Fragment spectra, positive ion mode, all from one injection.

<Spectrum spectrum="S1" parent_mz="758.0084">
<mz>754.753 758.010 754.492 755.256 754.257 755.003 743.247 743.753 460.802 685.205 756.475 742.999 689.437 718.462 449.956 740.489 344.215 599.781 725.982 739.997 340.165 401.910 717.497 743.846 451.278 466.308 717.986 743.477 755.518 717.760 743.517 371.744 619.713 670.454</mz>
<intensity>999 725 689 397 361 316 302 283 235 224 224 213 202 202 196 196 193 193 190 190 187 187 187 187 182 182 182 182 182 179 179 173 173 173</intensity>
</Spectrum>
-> Neutral losses: H2O to 739.997, CH4O to 725.982. RT 941 s.

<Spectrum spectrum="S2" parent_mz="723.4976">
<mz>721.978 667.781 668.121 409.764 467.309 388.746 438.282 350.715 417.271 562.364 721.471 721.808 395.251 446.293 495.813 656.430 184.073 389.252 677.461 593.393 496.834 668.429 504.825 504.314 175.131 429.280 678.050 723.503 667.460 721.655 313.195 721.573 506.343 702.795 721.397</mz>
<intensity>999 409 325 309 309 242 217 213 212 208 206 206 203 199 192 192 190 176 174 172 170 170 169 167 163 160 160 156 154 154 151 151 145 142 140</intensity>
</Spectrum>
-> Best ion formula, uncertain: C39H73NaO8P+. This ion alone may not settle the call. Much of the strong signal is not assigned to this ion. RT 834 s.

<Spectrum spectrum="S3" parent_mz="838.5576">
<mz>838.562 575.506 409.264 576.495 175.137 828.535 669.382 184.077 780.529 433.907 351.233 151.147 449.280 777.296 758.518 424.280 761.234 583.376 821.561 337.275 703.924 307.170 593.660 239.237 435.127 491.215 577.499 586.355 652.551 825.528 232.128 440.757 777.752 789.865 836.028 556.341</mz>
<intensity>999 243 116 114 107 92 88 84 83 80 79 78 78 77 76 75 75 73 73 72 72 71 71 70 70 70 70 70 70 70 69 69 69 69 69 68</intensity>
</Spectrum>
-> Best ion formula, uncertain: C46H81NO10P+. RT 819 s.

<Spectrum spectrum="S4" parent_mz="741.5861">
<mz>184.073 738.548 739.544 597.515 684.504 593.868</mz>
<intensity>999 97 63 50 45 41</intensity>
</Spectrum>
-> Tentatively the lipid SM 37:3;O2 (C42H81N2O6P, [M+H]+). Estimated probability 0.57. RT 768 s.
Assigned peaks: 184.073 = C5H15NO4P+

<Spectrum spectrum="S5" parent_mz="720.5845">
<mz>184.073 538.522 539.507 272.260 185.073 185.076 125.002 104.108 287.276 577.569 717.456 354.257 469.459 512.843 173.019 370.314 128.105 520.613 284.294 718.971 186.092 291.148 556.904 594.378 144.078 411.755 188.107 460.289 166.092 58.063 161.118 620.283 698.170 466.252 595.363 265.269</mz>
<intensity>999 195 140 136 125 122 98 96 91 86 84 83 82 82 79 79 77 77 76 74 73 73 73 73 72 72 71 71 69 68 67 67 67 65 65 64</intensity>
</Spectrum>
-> Tentatively the lipid PC O-32:0 (C40H82NO7P, [M+H]+). A better scan would help confirm this. Estimated probability 0.58. RT 775 s.
Assigned peaks: 539.507 = C37H65NO+•; 469.459 = C30H61O3+; 284.294 = C18H38NO+; 188.107 = C12H14NO+; 184.073 = C5H15NO4P+

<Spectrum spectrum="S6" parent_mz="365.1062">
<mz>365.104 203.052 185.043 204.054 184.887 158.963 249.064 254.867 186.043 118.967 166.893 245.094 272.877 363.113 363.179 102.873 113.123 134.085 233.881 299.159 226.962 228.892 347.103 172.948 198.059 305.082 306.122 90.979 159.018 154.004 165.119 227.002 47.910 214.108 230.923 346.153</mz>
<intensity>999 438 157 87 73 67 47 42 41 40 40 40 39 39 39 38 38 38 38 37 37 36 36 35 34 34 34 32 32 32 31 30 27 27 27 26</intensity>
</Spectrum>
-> Best ion formula, uncertain: C12H22NaO11+. Likely class: Organooxygen compounds. Estimated probability 0.87. RT 974 s.
Assigned peaks: 365.104 = precursor; 305.082 = C10H18NaO9+ loss of C2H4O2; 227.002 = C5H7O10+; 203.052 = C6H12NaO6+; 185.043 = C8H9O5+

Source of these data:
Organism listed for the study: Mus musculus
Acquired on: maXis
Preparation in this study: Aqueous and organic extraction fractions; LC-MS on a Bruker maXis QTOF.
Run details: material: chow diet; extract: aqueous
Title: Mouse dataset
Keywords: Mouse
